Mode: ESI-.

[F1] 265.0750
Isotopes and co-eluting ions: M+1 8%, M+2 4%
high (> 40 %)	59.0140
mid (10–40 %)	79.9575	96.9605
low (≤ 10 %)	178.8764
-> Composition C10H17O6S-; not identified further. A better scan would help confirm this. RT = 133 s CE 77.
Fragment ions: 96.9605 = HO4S- | 59.0140 = C2H3O2-

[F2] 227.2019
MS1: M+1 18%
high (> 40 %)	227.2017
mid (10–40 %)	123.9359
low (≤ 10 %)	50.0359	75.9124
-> Composition C14H27O2-; not identified further. Possibly formed in the source. RT = 135 s CE 77.

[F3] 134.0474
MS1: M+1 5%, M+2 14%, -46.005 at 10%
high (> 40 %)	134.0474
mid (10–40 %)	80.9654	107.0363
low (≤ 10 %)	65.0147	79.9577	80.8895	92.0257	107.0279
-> Composition C5H4N5-; not identified further. RT = 130 s CE 77.

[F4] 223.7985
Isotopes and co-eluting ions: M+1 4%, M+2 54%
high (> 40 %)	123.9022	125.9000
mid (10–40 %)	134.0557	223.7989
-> Likely inorganic or metal-containing ion. A better scan would help confirm this. RT = 133 s CE 77.

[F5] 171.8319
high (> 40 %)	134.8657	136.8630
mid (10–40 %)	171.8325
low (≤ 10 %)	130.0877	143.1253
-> Likely inorganic or metal-containing ion. A better scan would help confirm this. RT = 137 s CE 77.

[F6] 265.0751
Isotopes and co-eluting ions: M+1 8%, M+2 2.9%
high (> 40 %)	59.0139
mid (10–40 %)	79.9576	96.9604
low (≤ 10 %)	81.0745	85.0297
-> Tentative composition C10H17O6S-. A better scan would help confirm this. RT = 139 s CE 77.
Fragment ions: 96.9604 = HO4S- | 85.0297 = C4H5O2- | 59.0139 = C2H3O2-

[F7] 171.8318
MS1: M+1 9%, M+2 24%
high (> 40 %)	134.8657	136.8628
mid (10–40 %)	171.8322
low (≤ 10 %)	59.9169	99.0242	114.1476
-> Likely inorganic or metal-containing ion. A better scan would help confirm this. RT = 130 s CE 77.

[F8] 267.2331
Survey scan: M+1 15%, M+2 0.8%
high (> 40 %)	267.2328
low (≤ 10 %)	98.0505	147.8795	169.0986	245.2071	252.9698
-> Tentative composition C17H31O2-. RT = 131 s CE 77.

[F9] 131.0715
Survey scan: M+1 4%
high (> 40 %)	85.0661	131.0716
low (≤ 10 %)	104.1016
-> Composition C6H11O3-; not identified further. A better scan would help confirm this. RT = 138 s CE 77.
Fragment ions: 131.0716 = precursor | 85.0661 = C5H9O- loss of CH2O2

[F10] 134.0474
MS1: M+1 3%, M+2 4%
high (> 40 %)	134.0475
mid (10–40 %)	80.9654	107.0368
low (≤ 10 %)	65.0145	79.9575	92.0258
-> Composition C5H4N5-; not identified further. RT = 133 s CE 77.
Fragment ions: 134.0475 = precursor | 107.0368 = C4H3N4- loss of HCN | 92.0258 = C4H2N3- loss of CH2N2 | 65.0145 = C3HN2- loss of C2H3N3

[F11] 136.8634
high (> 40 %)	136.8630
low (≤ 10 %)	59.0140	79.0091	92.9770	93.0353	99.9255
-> Likely inorganic or metal-containing ion. A better scan would help confirm this. RT = 134 s CE 77.

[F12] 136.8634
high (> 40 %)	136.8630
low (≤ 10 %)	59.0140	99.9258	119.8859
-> Likely inorganic or metal-containing ion. A better scan would help confirm this. RT = 130 s CE 77.

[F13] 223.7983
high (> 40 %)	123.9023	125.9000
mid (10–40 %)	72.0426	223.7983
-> Likely inorganic or metal-containing ion. A better scan would help confirm this. RT = 138 s CE 77.

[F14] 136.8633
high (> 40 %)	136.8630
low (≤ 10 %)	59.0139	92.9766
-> Likely inorganic or metal-containing ion. A better scan would help confirm this. RT = 138 s CE 77.

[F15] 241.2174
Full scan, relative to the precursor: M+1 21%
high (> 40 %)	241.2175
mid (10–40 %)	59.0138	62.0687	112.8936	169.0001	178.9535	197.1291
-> Tentative composition C15H29O2-. RT = 135 s CE 77.

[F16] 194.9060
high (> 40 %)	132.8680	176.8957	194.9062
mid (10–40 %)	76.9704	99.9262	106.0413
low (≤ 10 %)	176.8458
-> Likely inorganic or metal-containing ion. RT = 135 s CE 77.

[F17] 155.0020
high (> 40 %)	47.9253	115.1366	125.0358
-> Tentative composition C3H7O5S-. A better scan would help confirm this. Much of the strong signal is not assigned to this ion. RT = 136 s CE 77.

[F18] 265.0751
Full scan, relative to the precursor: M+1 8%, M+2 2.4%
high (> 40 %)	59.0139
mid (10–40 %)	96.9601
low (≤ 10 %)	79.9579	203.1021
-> Tentative composition C10H17O6S-. A better scan would help confirm this. RT = 136 s CE 77.
Fragment ions: 96.9601 = HO4S- | 59.0139 = C2H3O2-

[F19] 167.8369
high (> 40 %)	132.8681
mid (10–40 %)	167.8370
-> Likely inorganic or metal-containing ion. A better scan would help confirm this. RT = 136 s CE 77.

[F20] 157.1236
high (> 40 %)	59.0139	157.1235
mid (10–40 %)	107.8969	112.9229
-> Likely formula C9H18O2 ([M-H]-, ion C9H17O2-). The spectrum may be mixed. RT = 133 s CE 77.
Fragment ions: 157.1235 = precursor | 59.0139 = C2H3O2- loss of C7H14
Candidates for C9H18O2 [M-H]-, with the chance of each: Heptyl acetate, CCCCCCCOC(C)=O 0.28 | not listed 0.72

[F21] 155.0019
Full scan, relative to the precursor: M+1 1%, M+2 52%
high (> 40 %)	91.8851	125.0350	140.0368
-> Tentative composition C3H7O5S-. A better scan would help confirm this. Much of the strong signal is not assigned to this ion. RT = 132 s CE 77.

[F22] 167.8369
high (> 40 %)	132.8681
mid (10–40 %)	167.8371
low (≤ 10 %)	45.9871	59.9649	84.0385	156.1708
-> Likely inorganic or metal-containing ion. RT = 139 s CE 77.

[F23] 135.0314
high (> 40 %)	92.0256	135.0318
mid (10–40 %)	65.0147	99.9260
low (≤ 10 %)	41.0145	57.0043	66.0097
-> Composition C5H3N4O-; not identified further. Likely class: Imidazopyrimidines. A better scan would help confirm this. The spectrum may be mixed. RT = 137 s CE 77.
Fragment ions: 135.0318 = precursor | 92.0256 = C4H2N3- loss of HNCO | 65.0147 = C3HN2- loss of C2H2N2O

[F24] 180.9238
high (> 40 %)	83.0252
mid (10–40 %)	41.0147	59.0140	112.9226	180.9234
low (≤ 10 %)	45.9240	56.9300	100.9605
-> Not annotated. RT = 137 s CE 77.

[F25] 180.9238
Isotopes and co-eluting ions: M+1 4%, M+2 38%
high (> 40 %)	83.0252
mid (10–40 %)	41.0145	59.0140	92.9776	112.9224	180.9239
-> No annotation. RT = 133 s CE 77.

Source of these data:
Source: Escherichia coli
MS platform: Thermo Orbitrap Exploris 240
Sample metadata: strain: clinical isolate; time: 2 h; material: bacterial cell pellet; dose: 4x MIC
Study: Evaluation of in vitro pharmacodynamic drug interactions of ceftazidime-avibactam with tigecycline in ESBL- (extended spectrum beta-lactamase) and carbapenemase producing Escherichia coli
